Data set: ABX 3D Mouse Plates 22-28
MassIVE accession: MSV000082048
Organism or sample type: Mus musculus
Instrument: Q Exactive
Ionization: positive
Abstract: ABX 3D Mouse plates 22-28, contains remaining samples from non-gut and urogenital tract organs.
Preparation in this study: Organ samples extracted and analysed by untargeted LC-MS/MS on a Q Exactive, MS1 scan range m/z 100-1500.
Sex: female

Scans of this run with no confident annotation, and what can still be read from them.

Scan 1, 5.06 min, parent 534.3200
strong (>30%): 104.107 [C5H14NO+] 184.074 [C5H15NO4P+]
medium (5-30%): 86.097 [C5H12N+] 534.320 [C26H49NO8P+ (precursor)] 60.081 [C3H10N+] 125.000 [C2H6O4P+]
weak (<5%): 105.110 155.010
Likely the lipid PC 18:2 (C26H48NO8P, [M+H]+).

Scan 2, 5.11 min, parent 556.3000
strong (>30%): 104.107 [C5H14NO+]
medium (5-30%): 497.229 [C23H39NaO8P+ loss of C3H9N] 86.097 [C5H12N+] 373.237 [C23H33O4+ loss of C3H15NNaO4P] 146.982 [C2H5NaO4P+]
weak (<5%): 460.959 88.022 100.942 71.086
Ion C26H48NNaO8P+, likely [M+Na]+ of C26H48NO8P; structure open. Class: Glycerophospholipids.
Structure candidates for C26H48NO8P [M+Na]+, most likely first: CCCCCc1oc(CCCCCCC(=O)OCC(O)COP(=O)([O-])OCC[N+](C)(C)C)c(C)c1C (in silico) (12%); CCCCCc1oc(CCCCCCC(=O)OC(CO)COP(=O)([O-])OCC[N+](C)(C)C)c(C)c1C (in silico) (5%); none of these (83%)

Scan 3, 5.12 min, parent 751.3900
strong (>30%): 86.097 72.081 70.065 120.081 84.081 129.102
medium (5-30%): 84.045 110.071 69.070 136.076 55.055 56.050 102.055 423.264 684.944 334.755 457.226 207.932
Low-mass fragments fit 136.076 C8H10NO+, 129.102 C6H13N2O+, 120.081 C8H10N+, 110.071 C5H8N3+, 102.055 C4H8NO2+, 86.097 C5H12N+, 84.081 C5H10N+, 84.045 C4H6NO+, 72.081 C4H10N+, 70.065 C4H8N+, 69.070 C5H9+, 56.050 C3H6N+, 55.055 C4H7+.

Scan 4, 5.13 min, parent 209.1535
strong (>30%): 209.154 [C13H21O2+ (precursor)] 117.959
medium (5-30%): 95.049 [C6H7O+ loss of C7H14O] 203.939 84.960 81.070 [C6H9+ loss of C7H12O2] 95.085 [C7H11+ loss of C6H10O2] 191.144 [C13H19O+ loss of H2O] 93.070 [C7H9+ loss of C6H12O2] 135.080 [C9H11O+ loss of C4H10O] 79.055 [C6H7+ loss of C7H14O2] 149.134 83.049 [C5H7O+ loss of C8H14O]
weak (<5%): 57.070 [C4H9+ loss of C9H12O2]
Composition C13H21O2+; not identified further.

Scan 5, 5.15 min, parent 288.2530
strong (>30%): 288.253 [C16H34NO3+ (precursor)] 116.071 [C5H10NO2+ loss of C11H24O]
medium (5-30%): 102.055 [C4H8NO2+ loss of C12H26O] 90.977
weak (<5%): 57.070 [C4H9+] 73.029 [C3H5O2+] 264.871 71.086 [C5H11+] 270.242 226.892 208.883 283.930 151.830 73.979
Likely 2-(dodecylamino)-3-hydroxybutanoic acid, CCCCCCCCCCCCNC(C(=O)O)C(C)O or a close isomer (C16H33NO3, [M+H]+). Class: Carboxylic acids and derivatives.
Structure candidates for C16H33NO3 [M+H]+, most likely first: 2-(dodecylamino)-3-hydroxybutanoic acid, CCCCCCCCCCCCNC(C(=O)O)C(C)O (35%); 3-[2-hydroxydodecyl(methyl)amino]propanoic acid, CCCCCCCCCCC(O)CN(C)CCC(=O)O (6%); none of these (59%)

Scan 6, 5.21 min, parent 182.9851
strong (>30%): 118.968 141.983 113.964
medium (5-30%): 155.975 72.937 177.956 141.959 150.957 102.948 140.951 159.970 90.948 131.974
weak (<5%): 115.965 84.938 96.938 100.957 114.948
Likely inorganic or metal-containing ion.

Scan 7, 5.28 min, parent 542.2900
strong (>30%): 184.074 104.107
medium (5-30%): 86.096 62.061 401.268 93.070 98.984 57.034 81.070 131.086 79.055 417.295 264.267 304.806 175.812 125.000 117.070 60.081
Low-mass fragments fit 131.086 C10H11+, 117.070 C9H9+, 104.107 C5H14NO+, 93.070 C7H9+, 86.096 C5H12N+, 81.070 C6H9+, 79.055 C6H7+, 62.061 C2H8NO+, 60.081 C3H10N+, 57.034 C3H5O+.

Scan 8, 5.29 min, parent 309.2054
strong (>30%): 151.112 [C10H15O+ loss of C8H14O3] 81.034 [C5H5O+] 95.049 [C6H7O+] 69.070 [C5H9+]
medium (5-30%): 67.055 [C5H7+] 81.070 [C6H9+] 83.049 [C5H7O+] 111.044 [C6H7O2+ loss of C12H22O2] 309.206 [C18H29O4+ (precursor)] 79.054 [C6H7+] 109.065 [C7H9O+] 105.070 [C8H9+] 133.101 [C10H13+ loss of C8H16O4] 93.070 [C7H9+] 132.118 65.990 55.055 [C4H7+]
Best ion formula, uncertain: C18H29O4+.

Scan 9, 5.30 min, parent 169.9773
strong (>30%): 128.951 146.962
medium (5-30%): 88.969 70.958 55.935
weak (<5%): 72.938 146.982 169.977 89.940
Likely inorganic or metal-containing ion.

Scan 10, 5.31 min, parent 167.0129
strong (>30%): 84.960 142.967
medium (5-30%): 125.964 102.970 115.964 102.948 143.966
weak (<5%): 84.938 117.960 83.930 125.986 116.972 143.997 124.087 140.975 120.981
Likely inorganic or metal-containing ion.

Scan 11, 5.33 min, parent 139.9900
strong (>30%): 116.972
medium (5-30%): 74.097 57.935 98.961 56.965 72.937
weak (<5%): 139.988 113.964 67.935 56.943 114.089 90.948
Likely inorganic or metal-containing ion.

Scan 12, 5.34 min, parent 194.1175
strong (>30%): 194.118 [C11H16NO2+ (precursor)] 135.044 [C8H7O2+ loss of C3H9N]
medium (5-30%): 58.066 [C3H8N+ loss of C8H8O2] 111.968
weak (<5%): 71.952 112.967 148.977 129.979 112.978 130.966 136.047 130.989 107.049
[M]+ of C11H16NO2; best candidate, uncertain: (4-carboxyphenyl)methyl-trimethylazanium, C[N+](C)(C)Cc1ccc(C(=O)O)cc1.
Structure candidates for C11H16NO2 [M]+, most likely first: (4-carboxyphenyl)methyl-trimethylazanium, C[N+](C)(C)Cc1ccc(C(=O)O)cc1 (53%); none of these (47%)

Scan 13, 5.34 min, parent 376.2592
strong (>30%): 376.260 [C21H34N3O3+ (precursor)]
medium (5-30%): 302.186 [C17H24N3O2+ loss of C4H10O] 57.070 [C4H9+ (*C(C)(C)C)] 293.185 [C16H25N2O3+ loss of C5H9N] 209.129 [C11H17N2O2+ loss of C10H17NO] 292.202 [C16H26N3O2+ (*Nc1cc(NC(=O)C(C)(C)C)cc(NC(=O)C(C)(C)C)c1)]
weak (<5%): 275.175 [C16H23N2O2+ (*c1cc(NC(=O)C(C)(C)C)cc(NC(=O)C(C)(C)C)c1)] 218.129 [C12H16N3O+ loss of C9H18O2] 358.251 [C21H32N3O2+ loss of H2O] 303.188 219.112 126.055 [C6H8NO2+] 210.112 [C11H16NO3+ loss of C10H18N2]
Likely CC(C)(C)C(=O)Nc1cc(NC(=O)C(C)(C)C)cc(NC(=O)C(C)(C)C)c1 (C21H33N3O3, [M+H]+). Class: Benzene and substituted derivatives.
Structure candidates for C21H33N3O3 [M+H]+, most likely first: CC(C)(C)C(=O)Nc1cc(NC(=O)C(C)(C)C)cc(NC(=O)C(C)(C)C)c1 (76%); none of these (24%)

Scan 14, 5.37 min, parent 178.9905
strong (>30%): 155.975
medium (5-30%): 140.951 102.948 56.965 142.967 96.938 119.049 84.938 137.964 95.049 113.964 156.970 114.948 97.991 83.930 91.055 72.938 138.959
Likely inorganic or metal-containing ion.

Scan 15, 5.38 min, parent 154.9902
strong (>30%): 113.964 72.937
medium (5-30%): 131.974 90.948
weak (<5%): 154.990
Likely inorganic or metal-containing ion.
